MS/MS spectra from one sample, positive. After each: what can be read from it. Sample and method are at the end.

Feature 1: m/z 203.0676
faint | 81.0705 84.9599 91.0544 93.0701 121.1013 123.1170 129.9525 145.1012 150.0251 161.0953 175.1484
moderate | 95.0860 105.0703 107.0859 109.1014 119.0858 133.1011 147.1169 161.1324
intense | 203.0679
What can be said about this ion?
Composition C10H12NaO3+; not identified further. tR 262 s.

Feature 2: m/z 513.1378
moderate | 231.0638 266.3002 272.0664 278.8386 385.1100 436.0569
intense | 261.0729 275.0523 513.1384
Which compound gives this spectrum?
C24H26NaO11+; most likely C24H26O11 as [M+Na]+. No structure assigned. tR 263 s.
Peak formulas, by exact mass: 513.1384 = C24H26NaO11+ (precursor); 275.0523 = C12H12NaO6+; 261.0729 = C12H14NaO5+; 231.0638 = C11H12NaO4+

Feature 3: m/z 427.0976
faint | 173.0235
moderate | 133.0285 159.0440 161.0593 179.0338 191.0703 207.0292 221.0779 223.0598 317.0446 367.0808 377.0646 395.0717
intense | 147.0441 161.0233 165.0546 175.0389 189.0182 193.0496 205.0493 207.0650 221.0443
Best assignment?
Tentative formulas, best first: C17H19N2O11+ (89% of fragment height); C26H16FO5+ (86% of fragment height). The first would be C17H18N2O11 as [M+H]+. If C17H19N2O11+: peaks explained: 395.0717 C16H15N2O10+, 223.0598 C11H11O5+, 221.0779 C7H13N2O6+, 221.0443 C11H9O5+, 207.0650 C11H11O4+, 207.0292 C10H7O5+, 205.0493 C11H9O4+, 193.0496 C10H9O4+, 191.0703 C11H11O3+, 179.0338 C9H7O4+, 175.0389 C10H7O3+, 165.0546 C9H9O3+, 161.0593 C10H9O2+, 161.0233 C9H5O3+, 159.0440 C10H7O2+, 147.0441 C9H7O2+, 133.0285 C8H5O2+. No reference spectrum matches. tR 265 s.

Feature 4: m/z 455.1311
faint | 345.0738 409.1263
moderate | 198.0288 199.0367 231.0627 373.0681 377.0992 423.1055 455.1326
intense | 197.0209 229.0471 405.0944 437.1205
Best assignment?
Ion formula probably C22H24NaO9+. tR 266 s.
Peak formulas, by exact mass: 455.1326 = C22H24NaO9+ (precursor); 437.1205 = C22H22NaO8+ (loss of H2O); 423.1055 = C21H20NaO8+ (loss of CH4O); 409.1263 = C21H22NaO7+ (loss of CH2O2); 377.0992 = C20H18NaO6+ (loss of C2H6O3); 231.0627 = C11H12NaO4+; 229.0471 = C11H10NaO4+; 199.0367 = C10H8NaO3+; 198.0288 = C10H7NaO3+•; 197.0209 = C10H6NaO3+

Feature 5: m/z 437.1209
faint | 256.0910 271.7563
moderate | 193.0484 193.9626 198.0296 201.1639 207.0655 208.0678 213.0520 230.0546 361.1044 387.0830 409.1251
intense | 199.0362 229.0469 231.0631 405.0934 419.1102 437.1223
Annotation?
C22H22NaO8+; most likely C22H22O8 as [M+Na]+. No structure assigned. tR 266 s.
Peak formulas, by exact mass: 437.1223 = C22H22NaO8+ (precursor); 419.1102 = C22H20NaO7+ (loss of H2O); 361.1044 = C20H18NaO5+ (loss of C2H4O3); 231.0631 = C11H12NaO4+; 229.0469 = C11H10NaO4+; 213.0520 = C11H10NaO3+; 207.0655 = C11H11O4+; 199.0362 = C10H8NaO3+; 193.0484 = C8H10NaO4+

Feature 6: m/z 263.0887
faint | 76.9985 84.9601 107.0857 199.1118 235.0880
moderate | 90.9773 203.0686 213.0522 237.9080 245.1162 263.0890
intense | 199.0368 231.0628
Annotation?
Ion formula probably C12H16NaO5+. This ion alone may not settle the call. tR 268 s.
Peak formulas, by exact mass: 263.0890 = C12H16NaO5+ (precursor); 231.0628 = C11H12NaO4+ (loss of CH4O); 203.0686 = C10H12NaO3+ (loss of C2H4O2)

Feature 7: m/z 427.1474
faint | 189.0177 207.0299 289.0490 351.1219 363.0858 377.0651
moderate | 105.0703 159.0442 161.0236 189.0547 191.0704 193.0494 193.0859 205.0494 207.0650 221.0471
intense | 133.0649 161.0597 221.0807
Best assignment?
Likely calcium adduct ion: CaC15H31O11+. tR 270 s.

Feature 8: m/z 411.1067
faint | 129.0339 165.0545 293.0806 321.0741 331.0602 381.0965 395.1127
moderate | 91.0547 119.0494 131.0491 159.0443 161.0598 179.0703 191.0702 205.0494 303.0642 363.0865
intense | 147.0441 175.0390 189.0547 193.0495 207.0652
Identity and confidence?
Likely calcium adduct ion: CaC16H23N2O8+. tR 271 s.

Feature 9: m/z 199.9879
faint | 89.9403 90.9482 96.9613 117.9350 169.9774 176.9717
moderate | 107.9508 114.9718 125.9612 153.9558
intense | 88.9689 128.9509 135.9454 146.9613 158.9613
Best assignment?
Reads as inorganic or metal-containing ion. tR 272 s.

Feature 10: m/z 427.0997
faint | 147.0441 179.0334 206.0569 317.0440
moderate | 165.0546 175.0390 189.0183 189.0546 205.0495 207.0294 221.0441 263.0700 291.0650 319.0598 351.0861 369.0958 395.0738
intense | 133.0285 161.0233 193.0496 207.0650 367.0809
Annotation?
Precursor loses CH4O to 395.0738. Tentative formulas, best first: C20H20NaO9+ (97% of fragment height). The first would be C20H20O9 as [M+Na]+. If C20H20NaO9+: assigned ions: 395.0738 C19H16NaO8+, 369.0958 C18H18NaO7+, 367.0809 C20H15O7+, 351.0861 C20H15O6+, 319.0598 C19H11O5+, 291.0650 C18H11O4+, 263.0700 C17H11O3+, 221.0441 C11H9O5+, 207.0650 C11H11O4+, 207.0294 C10H7O5+, 205.0495 C11H9O4+, 193.0496 C10H9O4+, 189.0546 C11H9O3+, 179.0334 C9H7O4+, 175.0390 C10H7O3+, 165.0546 C9H9O3+, 161.0233 C9H5O3+, 147.0441 C9H7O2+, 133.0285 C8H5O2+. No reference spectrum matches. tR 273 s.

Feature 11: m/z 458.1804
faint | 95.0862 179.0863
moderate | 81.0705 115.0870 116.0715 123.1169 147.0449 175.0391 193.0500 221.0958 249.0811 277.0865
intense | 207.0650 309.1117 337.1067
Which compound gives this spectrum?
Small ions: 123.1169 C9H15+, 115.0870 C5H11N2O+, 81.0705 C6H9+. No confident formula. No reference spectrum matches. tR 281 s.

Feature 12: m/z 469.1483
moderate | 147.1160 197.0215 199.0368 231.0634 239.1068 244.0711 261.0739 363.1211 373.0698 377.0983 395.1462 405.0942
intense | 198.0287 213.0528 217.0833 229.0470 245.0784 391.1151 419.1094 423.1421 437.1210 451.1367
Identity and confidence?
Ion formula probably C23H26NaO9+. This ion alone may not settle the call. tR 282 s.
Peak formulas, by exact mass: 451.1367 = C23H24NaO8+ (loss of H2O); 437.1210 = C22H22NaO8+ (loss of CH4O); 423.1421 = C22H24NaO7+ (loss of CH2O2); 395.1462 = C21H24NaO6+ (loss of C2H2O3); 391.1151 = C21H20NaO6+ (loss of C2H6O3); 363.1211 = C20H20NaO5+; 261.0739 = C12H14NaO5+; 245.0784 = C12H14NaO4+; 239.1068 = C16H15O2+; 231.0634 = C11H12NaO4+; 229.0470 = C11H10NaO4+; 217.0833 = C11H14NaO3+; 213.0528 = C11H10NaO3+; 199.0368 = C10H8NaO3+; 198.0287 = C10H7NaO3+•; 197.0215 = C10H6NaO3+

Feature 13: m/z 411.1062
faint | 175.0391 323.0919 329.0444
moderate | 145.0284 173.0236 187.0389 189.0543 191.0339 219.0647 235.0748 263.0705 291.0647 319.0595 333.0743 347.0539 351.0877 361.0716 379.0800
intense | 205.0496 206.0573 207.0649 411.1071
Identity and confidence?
Ion formula probably C22H19O8+. tR 282 s.
Peak formulas, by exact mass: 411.1071 = C22H19O8+ (precursor); 361.0716 = C21H13O6+ (loss of CH6O2); 351.0877 = C20H15O6+ (loss of C2H4O2); 263.0705 = C17H11O3+; 235.0748 = C16H11O2+; 219.0647 = C12H11O4+; 207.0649 = C11H11O4+; 206.0573 = C11H10O4+•; 205.0496 = C11H9O4+; 191.0339 = C10H7O4+; 189.0543 = C11H9O3+; 187.0389 = C11H7O3+; 175.0391 = C10H7O3+; 145.0284 = C9H5O2+

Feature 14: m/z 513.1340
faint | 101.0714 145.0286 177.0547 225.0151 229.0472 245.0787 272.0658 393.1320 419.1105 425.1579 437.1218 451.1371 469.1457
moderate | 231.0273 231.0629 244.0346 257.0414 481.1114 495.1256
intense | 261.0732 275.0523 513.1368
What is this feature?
Precursor loses H2O to 495.1256. Small ions: 101.0714 C4H9N2O+. No confident formula. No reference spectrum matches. tR 282 s.

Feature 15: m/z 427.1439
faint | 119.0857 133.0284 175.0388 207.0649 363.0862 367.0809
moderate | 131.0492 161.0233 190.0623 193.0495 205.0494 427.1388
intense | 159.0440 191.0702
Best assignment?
Tentative formulas, best first: C16H27O13+ (82% of fragment height); C21H23N4O4S+ (88% of fragment height). If C16H27O13+: fragment formulas: 207.0649 C11H11O4+, 205.0494 C11H9O4+, 193.0495 C10H9O4+, 191.0702 C11H11O3+, 161.0233 C9H5O3+, 159.0440 C10H7O2+, 131.0492 C9H7O+, 119.0857 C9H11+. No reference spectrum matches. tR 283 s.

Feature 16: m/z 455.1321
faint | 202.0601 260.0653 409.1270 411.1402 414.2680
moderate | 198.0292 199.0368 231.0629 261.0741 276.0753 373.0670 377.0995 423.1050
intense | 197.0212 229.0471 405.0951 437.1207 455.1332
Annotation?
Ion formula probably C22H24NaO9+. tR 284 s.
Peak formulas, by exact mass: 455.1332 = C22H24NaO9+ (precursor); 437.1207 = C22H22NaO8+ (loss of H2O); 423.1050 = C21H20NaO8+ (loss of CH4O); 409.1270 = C21H22NaO7+ (loss of CH2O2); 377.0995 = C20H18NaO6+ (loss of C2H6O3); 261.0741 = C12H14NaO5+; 231.0629 = C11H12NaO4+; 229.0471 = C11H10NaO4+; 199.0368 = C10H8NaO3+; 198.0292 = C10H7NaO3+•; 197.0212 = C10H6NaO3+

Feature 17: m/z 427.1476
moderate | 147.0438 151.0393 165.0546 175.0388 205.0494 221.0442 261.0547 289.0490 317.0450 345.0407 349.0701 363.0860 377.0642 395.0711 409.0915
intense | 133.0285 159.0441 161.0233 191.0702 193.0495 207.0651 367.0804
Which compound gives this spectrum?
Likely calcium adduct ion: CaC15H31O11+. tR 285 s.

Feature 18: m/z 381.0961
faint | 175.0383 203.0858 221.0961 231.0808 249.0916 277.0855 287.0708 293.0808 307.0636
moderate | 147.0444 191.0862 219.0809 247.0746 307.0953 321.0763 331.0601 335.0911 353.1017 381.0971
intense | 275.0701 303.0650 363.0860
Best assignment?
Ion formula probably C21H17O7+. tR 290 s.
Peak formulas, by exact mass: 381.0971 = C21H17O7+ (precursor); 363.0860 = C21H15O6+ (loss of H2O); 353.1017 = C20H17O6+ (loss of CO); 335.0911 = C20H15O5+ (loss of CH2O2); 331.0601 = C20H11O5+ (loss of CH6O2); 321.0763 = C19H13O5+ (loss of C2H4O2); 303.0650 = C19H11O4+ (loss of C2H6O3); 275.0701 = C18H11O3+; 249.0916 = C17H13O2+; 221.0961 = C16H13O+; 219.0809 = C16H11O+; 191.0862 = C15H11+; 147.0444 = C9H7O2+

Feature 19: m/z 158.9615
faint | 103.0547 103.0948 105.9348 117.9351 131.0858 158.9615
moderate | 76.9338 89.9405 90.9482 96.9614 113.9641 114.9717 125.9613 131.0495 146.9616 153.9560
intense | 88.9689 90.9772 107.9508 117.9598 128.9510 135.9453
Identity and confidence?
Reads as inorganic or metal-containing ion. tR 295 s.

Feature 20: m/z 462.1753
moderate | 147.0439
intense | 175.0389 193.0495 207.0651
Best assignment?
C23H28NO9+; most likely C23H24O9 as [M+NH4]+. No structure assigned. tR 297 s.
Peak formulas, by exact mass: 207.0651 = C11H11O4+; 193.0495 = C10H9O4+; 175.0389 = C10H7O3+; 147.0439 = C9H7O2+

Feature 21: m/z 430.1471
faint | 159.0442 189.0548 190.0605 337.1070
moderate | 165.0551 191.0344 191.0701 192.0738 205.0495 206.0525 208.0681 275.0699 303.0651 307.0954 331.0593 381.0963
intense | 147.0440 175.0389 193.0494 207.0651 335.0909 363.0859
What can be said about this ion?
Tentative formulas, best first: C20H25NNaO8+ (89% of fragment height). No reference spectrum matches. tR 297 s.

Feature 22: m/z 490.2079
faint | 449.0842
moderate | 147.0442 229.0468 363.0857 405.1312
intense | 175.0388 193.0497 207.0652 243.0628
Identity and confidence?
Ion formula probably C25H32NO9+. tR 298 s.
Peak formulas, by exact mass: 207.0652 = C11H11O4+; 193.0497 = C10H9O4+; 175.0388 = C10H7O3+; 147.0442 = C9H7O2+

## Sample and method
Species: Stachytarpheta cayennensis
Acquired on: Q Exactive
Sample: extract: methanol-water (4:1); latitude and longitude as deposited: 21.63 N, 158.05 W; material: plant; method: C18 reverse phase, positive mode, Q Exactive
Project: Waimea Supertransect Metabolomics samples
